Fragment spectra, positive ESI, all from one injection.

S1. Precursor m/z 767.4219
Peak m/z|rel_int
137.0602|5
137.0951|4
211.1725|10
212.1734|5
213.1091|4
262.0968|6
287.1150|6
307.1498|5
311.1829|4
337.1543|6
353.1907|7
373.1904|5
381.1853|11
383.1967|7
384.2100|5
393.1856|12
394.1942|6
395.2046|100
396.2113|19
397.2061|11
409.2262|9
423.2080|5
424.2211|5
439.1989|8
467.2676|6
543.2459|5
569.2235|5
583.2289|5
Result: Ion C38H64NaO14+, likely [2M+Na]+ of C19H32O7; structure open. Another ion of the same compound would help confirm this. (p = 0.77). Observed at 3.0 min.
Assigned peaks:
- 137.0602: C8H9O2+
- 137.0951: C9H13O+
- 213.1091: C9H18NaO4+
- 307.1498: C15H24NaO5+
- 311.1829: C15H28NaO5+
- 353.1907: C26H25O+
- 381.1853: C27H25O2+
- 393.1856: C28H25O2+
- 397.2061: C17H33O10+

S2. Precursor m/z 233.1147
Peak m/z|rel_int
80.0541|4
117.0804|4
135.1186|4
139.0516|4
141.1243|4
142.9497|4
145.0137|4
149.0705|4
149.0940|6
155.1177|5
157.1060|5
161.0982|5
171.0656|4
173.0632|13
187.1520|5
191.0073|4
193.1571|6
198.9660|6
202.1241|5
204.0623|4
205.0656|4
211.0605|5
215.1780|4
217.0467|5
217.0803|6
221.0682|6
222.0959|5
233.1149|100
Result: Small ions: 155.1177 C8H15N2O+. Observed at 3.0 min.

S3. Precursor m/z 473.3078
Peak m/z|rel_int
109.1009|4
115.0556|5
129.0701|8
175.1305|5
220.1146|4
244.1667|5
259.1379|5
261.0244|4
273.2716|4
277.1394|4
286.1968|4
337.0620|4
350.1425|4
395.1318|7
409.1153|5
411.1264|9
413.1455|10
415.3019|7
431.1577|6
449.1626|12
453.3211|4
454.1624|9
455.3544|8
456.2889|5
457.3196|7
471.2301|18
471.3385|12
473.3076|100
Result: Small ions: 129.0701 C10H9+, 109.1009 C8H13+. Observed at 6.1 min.

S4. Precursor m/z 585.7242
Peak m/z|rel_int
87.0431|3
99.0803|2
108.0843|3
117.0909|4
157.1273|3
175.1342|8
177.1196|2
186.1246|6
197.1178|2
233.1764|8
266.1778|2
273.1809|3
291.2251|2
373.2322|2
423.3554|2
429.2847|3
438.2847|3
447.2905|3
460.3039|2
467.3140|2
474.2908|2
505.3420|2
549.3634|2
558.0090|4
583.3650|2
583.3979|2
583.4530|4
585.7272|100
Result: Small ions: 117.0909 C6H13O2+, 99.0803 C6H11O+. Observed at 8.6 min.

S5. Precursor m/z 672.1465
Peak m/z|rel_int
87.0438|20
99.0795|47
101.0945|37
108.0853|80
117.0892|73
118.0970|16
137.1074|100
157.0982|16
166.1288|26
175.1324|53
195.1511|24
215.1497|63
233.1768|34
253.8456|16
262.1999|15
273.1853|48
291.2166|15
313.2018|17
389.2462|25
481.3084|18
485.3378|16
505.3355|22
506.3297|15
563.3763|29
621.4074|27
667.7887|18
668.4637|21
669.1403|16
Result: Small ions: 137.1074 C8H13N2+, 118.0970 C4H12N3O+, 87.0438 C4H7O2+. Observed at 9.8 min.
